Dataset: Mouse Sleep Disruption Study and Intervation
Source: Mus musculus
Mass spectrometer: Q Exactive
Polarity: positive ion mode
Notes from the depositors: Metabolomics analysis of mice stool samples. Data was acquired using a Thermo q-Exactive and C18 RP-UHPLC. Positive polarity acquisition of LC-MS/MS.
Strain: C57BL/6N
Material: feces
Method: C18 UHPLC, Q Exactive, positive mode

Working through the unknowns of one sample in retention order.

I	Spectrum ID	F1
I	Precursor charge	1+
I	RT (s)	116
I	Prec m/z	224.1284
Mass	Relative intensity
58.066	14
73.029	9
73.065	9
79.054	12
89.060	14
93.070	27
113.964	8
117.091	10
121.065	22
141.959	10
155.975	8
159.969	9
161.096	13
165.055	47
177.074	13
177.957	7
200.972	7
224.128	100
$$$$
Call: Ion formula probably C12H18NO3+. (p = 0.85).
Fragment ions: 58.066 C3H8N+; 73.029 C3H5O2+; 73.065 C4H9O+; 79.054 C6H7+; 93.070 C7H9+; 117.091 C6H13O2+; 121.065 C8H9O+; 161.096 C11H13O+; 165.055 C9H9O3+; 224.128 C12H18NO3+ (precursor)

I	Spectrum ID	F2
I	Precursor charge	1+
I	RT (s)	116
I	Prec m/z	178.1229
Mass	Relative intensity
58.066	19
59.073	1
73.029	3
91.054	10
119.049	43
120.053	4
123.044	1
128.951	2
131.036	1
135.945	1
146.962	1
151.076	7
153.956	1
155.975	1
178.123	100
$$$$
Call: Likely trimethyl(phenacyl)azanium, C[N+](C)(C)CC(=O)c1ccccc1 (C11H16NO, [M]+). This scan alone may not settle the call. (p = 0.72).
Ranked candidates for C11H16NO [M]+: trimethyl(phenacyl)azanium, C[N+](C)(C)CC(=O)c1ccccc1 (0.72); other (0.28)
Fragment ions: 58.066 C3H8N+ dimethyliminium; 91.054 C7H7+; 119.049 C8H7O+ (*CC(=O)c1ccccc1); 178.123 C11H16NO+ (precursor)

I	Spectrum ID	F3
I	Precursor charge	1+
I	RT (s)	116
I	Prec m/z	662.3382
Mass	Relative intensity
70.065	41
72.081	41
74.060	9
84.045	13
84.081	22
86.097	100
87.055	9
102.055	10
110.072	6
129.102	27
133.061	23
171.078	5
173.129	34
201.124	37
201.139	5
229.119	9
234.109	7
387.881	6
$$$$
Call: Ion C27H48N7O12+, likely [M+H]+ of C27H47N7O12; structure open. This scan alone may not settle the call. (p = 0.77).
Fragment ions: 70.065 C4H8N+; 72.081 C4H10N+; 74.060 C3H8NO+; 84.045 C4H6NO+; 84.081 C5H10N+; 86.097 C5H12N+; 87.055 C3H7N2O+; 102.055 C4H8NO2+; 110.072 C5H8N3+; 129.102 C6H13N2O+; 133.061 C4H9N2O3+; 171.078 C7H11N2O3+; 173.129 C8H17N2O2+; 201.124 C9H17N2O3+; 201.139 C13H17N2+

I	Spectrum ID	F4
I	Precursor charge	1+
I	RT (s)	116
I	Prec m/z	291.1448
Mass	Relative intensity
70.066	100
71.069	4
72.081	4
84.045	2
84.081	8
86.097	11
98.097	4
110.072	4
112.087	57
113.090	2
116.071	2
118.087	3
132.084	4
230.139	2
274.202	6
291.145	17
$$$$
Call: Ion formula probably C14H19N4O3+. This spectrum alone may not be enough to confirm it. (p = 0.60).
Ranked candidates for C14H18N4O3 [M+H]+: N=C(N)NCC(O)CC(=O)NC(=O)C=Cc1ccccc1 (in silico) (0.11); other (0.89)
Fragment ions: 70.066 C4H8N+; 72.081 C4H10N+; 84.081 C5H10N+; 86.097 C5H12N+; 110.072 C5H8N3+; 112.087 C5H10N3+; 291.145 C14H19N4O3+ (precursor)

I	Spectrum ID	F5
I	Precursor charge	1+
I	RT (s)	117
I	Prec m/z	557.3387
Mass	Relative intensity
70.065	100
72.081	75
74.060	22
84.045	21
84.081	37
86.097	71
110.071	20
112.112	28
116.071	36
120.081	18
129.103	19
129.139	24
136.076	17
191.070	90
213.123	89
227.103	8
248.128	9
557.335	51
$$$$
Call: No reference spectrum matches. No confident formula. Fragments with one fitting formula: 129.139 C7H17N2+, 120.081 C8H10N+, 116.071 C5H10NO2+, 112.112 C7H14N+, 86.097 C5H12N+, 84.081 C5H10N+, 84.045 C4H6NO+, 74.060 C3H8NO+, 72.081 C4H10N+, 70.065 C4H8N+.

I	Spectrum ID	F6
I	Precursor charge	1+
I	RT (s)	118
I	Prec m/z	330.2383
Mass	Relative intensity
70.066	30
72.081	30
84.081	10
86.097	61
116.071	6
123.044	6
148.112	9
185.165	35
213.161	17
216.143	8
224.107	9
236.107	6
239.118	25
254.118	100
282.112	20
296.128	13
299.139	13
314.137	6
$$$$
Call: Ion C16H32N3O4+, likely [M+H]+ of C16H31N3O4; structure open. (p = 0.97).
Fragment ions: 70.066 C4H8N+; 72.081 C4H10N+; 84.081 C5H10N+; 86.097 C5H12N+; 116.071 C5H10NO2+; 123.044 C7H7O2+; 148.112 C10H14N+; 185.165 C10H21N2O+; 213.161 C11H21N2O2+

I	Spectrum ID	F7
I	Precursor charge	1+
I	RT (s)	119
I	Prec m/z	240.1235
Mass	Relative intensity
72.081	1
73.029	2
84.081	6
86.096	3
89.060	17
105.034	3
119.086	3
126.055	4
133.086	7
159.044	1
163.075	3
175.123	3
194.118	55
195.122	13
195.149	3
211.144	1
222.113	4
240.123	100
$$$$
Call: Ion formula probably C12H18NO4+. This scan alone may not settle the call. (p = 0.86).
Fragment ions: 73.029 C3H5O2+; 84.081 C5H10N+; 86.096 C5H12N+; 89.060 C4H9O2+; 105.034 C7H5O+; 119.086 C9H11+; 126.055 C6H8NO2+; 133.086 C6H13O3+; 163.075 C10H11O2+; 194.118 C11H16NO2+; 222.113 C12H16NO3+; 240.123 C12H18NO4+ (precursor)

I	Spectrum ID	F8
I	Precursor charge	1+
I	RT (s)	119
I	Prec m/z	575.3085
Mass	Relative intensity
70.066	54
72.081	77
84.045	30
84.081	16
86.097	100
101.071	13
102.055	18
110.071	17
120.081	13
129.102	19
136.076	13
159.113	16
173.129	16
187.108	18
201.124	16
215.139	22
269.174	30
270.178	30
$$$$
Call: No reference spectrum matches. No confident formula. Fragments with one fitting formula: 120.081 C8H10N+, 102.055 C4H8NO2+, 101.071 C4H9N2O+, 86.097 C5H12N+, 84.081 C5H10N+, 84.045 C4H6NO+, 72.081 C4H10N+, 70.066 C4H8N+.

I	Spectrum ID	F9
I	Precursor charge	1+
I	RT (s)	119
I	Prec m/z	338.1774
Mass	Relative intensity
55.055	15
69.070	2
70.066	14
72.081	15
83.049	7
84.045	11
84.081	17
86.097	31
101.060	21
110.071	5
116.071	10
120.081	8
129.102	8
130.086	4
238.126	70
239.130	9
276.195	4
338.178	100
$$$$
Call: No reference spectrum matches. Formula candidates: C18H28NO3S+, score 0.27. Fragments with one fitting formula: 120.081 C8H10N+, 116.071 C5H10NO2+, 86.097 C5H12N+, 84.081 C5H10N+, 84.045 C4H6NO+, 72.081 C4H10N+, 70.066 C4H8N+, 55.055 C4H7+.

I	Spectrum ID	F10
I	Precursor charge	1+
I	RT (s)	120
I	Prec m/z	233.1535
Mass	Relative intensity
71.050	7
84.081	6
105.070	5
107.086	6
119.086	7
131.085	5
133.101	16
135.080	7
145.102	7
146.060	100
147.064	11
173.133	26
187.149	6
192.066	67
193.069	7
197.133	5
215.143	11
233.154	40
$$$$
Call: The ion is C15H21O2+. Some main peaks are unassigned, so the spectrum may be mixed.

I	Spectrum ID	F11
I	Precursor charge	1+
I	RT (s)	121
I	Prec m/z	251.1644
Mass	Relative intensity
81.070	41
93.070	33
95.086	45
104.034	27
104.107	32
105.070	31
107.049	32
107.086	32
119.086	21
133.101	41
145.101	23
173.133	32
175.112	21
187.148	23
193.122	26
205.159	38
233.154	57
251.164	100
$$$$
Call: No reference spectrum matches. No confident formula. Losses from the precursor: H2O to 233.154, CH2O2 to 205.159, CH2O2 + H2O to 187.148. Fragments with one fitting formula: 173.133 C13H17+, 145.101 C11H13+, 133.101 C10H13+, 119.086 C9H11+, 107.086 C8H11+, 105.070 C8H9+, 104.107 C5H14NO+, 95.086 C7H11+, 93.070 C7H9+, 81.070 C6H9+.

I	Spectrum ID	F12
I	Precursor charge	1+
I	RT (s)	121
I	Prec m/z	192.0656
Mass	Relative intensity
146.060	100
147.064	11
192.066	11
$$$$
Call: Tentatively 5-hydroxyindole-3-acetic acid, O=C(O)Cc1c[nH]c2ccc(O)cc12 (C10H9NO3, [M+H]+). Class: Indoles and derivatives. (p = 0.56).
Ranked candidates for C10H9NO3 [M+H]+: 5-hydroxyindole-3-acetic acid, O=C(O)Cc1c[nH]c2ccc(O)cc12 (0.56); (2-oxo-2,3-dihydro-1H-indol-3-yl)acetic acid, O=C(O)CC1C(O)=Nc2ccccc21 (0.07); other (0.37)
Fragment ions: 146.060 C9H8NO+; 192.066 C10H10NO3+ (precursor)

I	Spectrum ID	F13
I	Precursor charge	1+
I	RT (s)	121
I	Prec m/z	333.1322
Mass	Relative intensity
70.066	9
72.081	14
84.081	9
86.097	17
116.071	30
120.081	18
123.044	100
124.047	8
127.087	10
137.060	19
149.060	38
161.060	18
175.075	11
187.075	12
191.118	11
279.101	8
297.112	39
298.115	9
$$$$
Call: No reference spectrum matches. No confident formula. Losses from the precursor: 2 H2O to 297.112, C6H10O4 to 187.075. Fragments with one fitting formula: 120.081 C8H10N+, 116.071 C5H10NO2+, 86.097 C5H12N+, 84.081 C5H10N+, 72.081 C4H10N+, 70.066 C4H8N+.

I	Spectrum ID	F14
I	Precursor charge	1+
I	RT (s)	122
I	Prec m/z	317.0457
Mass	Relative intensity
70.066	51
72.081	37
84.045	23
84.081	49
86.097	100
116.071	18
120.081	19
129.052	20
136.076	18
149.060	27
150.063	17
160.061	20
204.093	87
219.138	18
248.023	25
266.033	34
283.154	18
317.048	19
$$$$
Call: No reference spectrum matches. No confident formula. Fragments with one fitting formula: 136.076 C8H10NO+, 120.081 C8H10N+, 116.071 C5H10NO2+, 86.097 C5H12N+, 84.081 C5H10N+, 84.045 C4H6NO+, 72.081 C4H10N+, 70.066 C4H8N+.

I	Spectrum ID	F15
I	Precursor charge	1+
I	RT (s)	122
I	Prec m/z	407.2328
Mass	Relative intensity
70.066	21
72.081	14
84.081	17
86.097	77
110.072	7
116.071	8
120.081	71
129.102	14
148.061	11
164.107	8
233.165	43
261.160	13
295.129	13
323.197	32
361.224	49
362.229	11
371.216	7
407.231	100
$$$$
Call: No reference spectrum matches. No confident formula. Fragments with one fitting formula: 120.081 C8H10N+, 116.071 C5H10NO2+, 86.097 C5H12N+, 84.081 C5H10N+, 72.081 C4H10N+, 70.066 C4H8N+.

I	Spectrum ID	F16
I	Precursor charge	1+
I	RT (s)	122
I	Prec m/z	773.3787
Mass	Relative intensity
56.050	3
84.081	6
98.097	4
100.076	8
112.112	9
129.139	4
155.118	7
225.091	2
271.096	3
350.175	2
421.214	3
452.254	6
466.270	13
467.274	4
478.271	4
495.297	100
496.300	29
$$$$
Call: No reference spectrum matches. No confident formula. Fragments with one fitting formula: 112.112 C7H14N+, 84.081 C5H10N+.

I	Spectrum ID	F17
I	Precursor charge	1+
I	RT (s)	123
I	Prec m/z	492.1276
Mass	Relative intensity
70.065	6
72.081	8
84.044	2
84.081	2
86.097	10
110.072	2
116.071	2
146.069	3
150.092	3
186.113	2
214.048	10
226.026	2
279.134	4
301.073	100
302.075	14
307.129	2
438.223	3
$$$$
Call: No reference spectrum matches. No confident formula. Fragments with one fitting formula: 86.097 C5H12N+, 72.081 C4H10N+, 70.065 C4H8N+.

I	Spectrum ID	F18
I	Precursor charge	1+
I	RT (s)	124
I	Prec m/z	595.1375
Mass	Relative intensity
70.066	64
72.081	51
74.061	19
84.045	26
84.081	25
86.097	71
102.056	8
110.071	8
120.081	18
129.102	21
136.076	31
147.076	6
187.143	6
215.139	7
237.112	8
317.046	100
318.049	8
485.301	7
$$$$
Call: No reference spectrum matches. No confident formula. Fragments with one fitting formula: 147.076 C5H11N2O3+, 120.081 C8H10N+, 102.056 C4H8NO2+, 86.097 C5H12N+, 84.081 C5H10N+, 84.045 C4H6NO+, 74.061 C3H8NO+, 72.081 C4H10N+, 70.066 C4H8N+.

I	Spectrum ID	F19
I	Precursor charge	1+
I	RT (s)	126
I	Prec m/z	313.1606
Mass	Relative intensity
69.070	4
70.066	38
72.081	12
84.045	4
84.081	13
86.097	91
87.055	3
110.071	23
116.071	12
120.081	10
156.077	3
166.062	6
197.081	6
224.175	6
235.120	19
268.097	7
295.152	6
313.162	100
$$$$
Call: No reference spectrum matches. Formula candidates: C11H25N2O8+, score 0.15. Fragments with one fitting formula: 116.071 C5H10NO2+, 86.097 C5H12N+, 84.081 C5H10N+, 72.081 C4H10N+, 70.066 C4H8N+.

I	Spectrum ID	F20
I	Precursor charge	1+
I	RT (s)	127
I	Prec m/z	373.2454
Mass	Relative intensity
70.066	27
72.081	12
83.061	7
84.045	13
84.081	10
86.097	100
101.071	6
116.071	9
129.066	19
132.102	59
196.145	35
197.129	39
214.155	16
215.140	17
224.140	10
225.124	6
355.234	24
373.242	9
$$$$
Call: Tentatively Gln-Leu-Ile, CCC(C)C(NC(=O)C(CC(C)C)NC(=O)C(N)CCC(N)=O)C(=O)O or a related isomer (C17H32N4O5, [M+H]+). (p = 0.52).
Ranked candidates for C17H32N4O5 [M+H]+: Gln-Ile-Leu, CCC(C)C(NC(=O)C(N)CCC(N)=O)C(=O)NC(CC(C)C)C(=O)O (0.08); Gln-Leu-Ile, CCC(C)C(NC(=O)C(CC(C)C)NC(=O)C(N)CCC(N)=O)C(=O)O (0.05); Gln-Leu-Leu, CC(C)CC(NC(=O)C(CC(C)C)NC(=O)C(N)CCC(N)=O)C(=O)O (0.05); other (0.82)
Fragment ions: 70.066 C4H8N+; 72.081 C4H10N+; 83.061 C4H7N2+; 84.045 C4H6NO+; 84.081 C5H10N+; 86.097 C5H12N+; 101.071 C4H9N2O+; 116.071 C5H10NO2+; 129.066 C5H9N2O2+; 132.102 C6H14NO2+; 196.145 C10H18N3O+; 197.129 C10H17N2O2+; 214.155 C10H20N3O2+; 215.140 C10H19N2O3+; 224.140 C11H18N3O2+; 225.124 C11H17N2O3+; 355.234 C17H31N4O4+; 373.242 C17H33N4O5+ (precursor)

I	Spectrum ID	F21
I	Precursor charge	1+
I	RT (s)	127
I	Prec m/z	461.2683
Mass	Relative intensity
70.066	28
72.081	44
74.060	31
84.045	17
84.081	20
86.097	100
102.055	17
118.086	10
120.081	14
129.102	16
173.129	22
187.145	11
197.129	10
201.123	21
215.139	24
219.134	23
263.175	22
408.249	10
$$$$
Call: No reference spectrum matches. Formula candidates: C22H41N2O6S+, score 0.15. Fragments with one fitting formula: 120.081 C8H10N+, 118.086 C5H12NO2+, 102.055 C4H8NO2+, 86.097 C5H12N+, 84.081 C5H10N+, 84.045 C4H6NO+, 74.060 C3H8NO+, 72.081 C4H10N+, 70.066 C4H8N+.

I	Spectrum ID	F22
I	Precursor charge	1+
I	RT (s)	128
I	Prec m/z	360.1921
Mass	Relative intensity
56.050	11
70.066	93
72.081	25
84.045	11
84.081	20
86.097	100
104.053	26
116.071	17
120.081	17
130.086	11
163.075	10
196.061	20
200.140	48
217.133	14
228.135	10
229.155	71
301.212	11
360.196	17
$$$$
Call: Ion C16H30N3O4S+, likely [M+H]+ of C16H29N3O4S; structure open. (p = 0.71).
Fragment ions: 56.050 C3H6N+; 70.066 C4H8N+; 72.081 C4H10N+; 84.045 C4H6NO+; 84.081 C5H10N+; 86.097 C5H12N+; 104.053 C4H10NS+; 116.071 C5H10NO2+; 120.081 C8H10N+; 130.086 C6H12NO2+; 163.075 C10H11O2+; 196.061 C9H10NO4+; 200.140 C9H18N3O2+; 217.133 C13H17N2O+; 228.135 C10H18N3O3+; 229.155 C11H21N2O3+; 301.212 C15H29N2O4+; 360.196 C16H30N3O4S+ (precursor)

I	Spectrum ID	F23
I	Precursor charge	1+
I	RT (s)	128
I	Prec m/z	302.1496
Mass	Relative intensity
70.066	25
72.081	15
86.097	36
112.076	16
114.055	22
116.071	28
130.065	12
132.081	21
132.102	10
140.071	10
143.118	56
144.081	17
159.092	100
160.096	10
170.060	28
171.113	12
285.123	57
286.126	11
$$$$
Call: [M+H]+ of C16H19N3O3; probably trp-pro, NC(Cc1c[nH]c2ccccc12)C(=O)N1CCCC1C(=O)O or a near isomer. Class: Carboxylic acids and derivatives. (p = 0.80).
Ranked candidates for C16H19N3O3 [M+H]+: trp-pro, NC(Cc1c[nH]c2ccccc12)C(=O)N1CCCC1C(=O)O (0.80); other (0.20)
Fragment ions: 70.066 C4H8N+; 72.081 C4H10N+; 86.097 C5H12N+; 112.076 C6H10NO+; 114.055 C5H8NO2+; 116.071 C5H10NO2+; 130.065 C9H8N+; 132.081 C9H10N+; 132.102 C6H14NO2+; 140.071 C7H10NO2+; 143.118 C7H15N2O+; 144.081 C10H10N+; 159.092 C10H11N2+; 170.060 C11H8NO+; 171.113 C8H15N2O2+; 285.123 C16H17N2O3+

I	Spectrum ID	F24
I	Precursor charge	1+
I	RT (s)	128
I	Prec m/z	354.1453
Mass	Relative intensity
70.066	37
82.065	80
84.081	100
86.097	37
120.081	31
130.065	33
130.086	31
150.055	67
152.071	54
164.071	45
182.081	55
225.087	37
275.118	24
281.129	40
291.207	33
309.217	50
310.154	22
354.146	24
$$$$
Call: Tentatively Cc1ncc(CO)c(C2NC(C(=O)O)Cc3c2[nH]c2ccccc32)c1O (C19H19N3O4, [M+H]+). (p = 0.52).
Ranked candidates for C19H19N3O4 [M+H]+: Cc1ncc(CO)c(C2NC(C(=O)O)Cc3c2[nH]c2ccccc32)c1O (0.52); other (0.48)
Fragment ions: 70.066 C4H8N+; 82.065 C5H8N+; 84.081 C5H10N+; 86.097 C5H12N+; 120.081 C8H10N+; 130.065 C9H8N+; 130.086 C6H12NO2+; 150.055 C8H8NO2+; 152.071 C8H10NO2+; 164.071 C9H10NO2+; 182.081 C9H12NO3+; 225.087 C10H13N2O4+; 275.118 C18H15N2O+; 281.129 C17H17N2O2+; 310.154 C18H20N3O2+; 354.146 C19H20N3O4+ (precursor)

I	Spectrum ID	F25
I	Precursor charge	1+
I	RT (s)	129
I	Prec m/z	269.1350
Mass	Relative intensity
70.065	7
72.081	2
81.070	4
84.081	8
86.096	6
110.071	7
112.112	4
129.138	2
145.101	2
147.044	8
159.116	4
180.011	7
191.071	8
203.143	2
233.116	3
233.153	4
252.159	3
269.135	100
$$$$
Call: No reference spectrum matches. No confident formula. Fragments with one fitting formula: 159.116 C12H15+, 145.101 C11H13+, 110.071 C5H8N3+, 81.070 C6H9+, 72.081 C4H10N+, 70.065 C4H8N+.
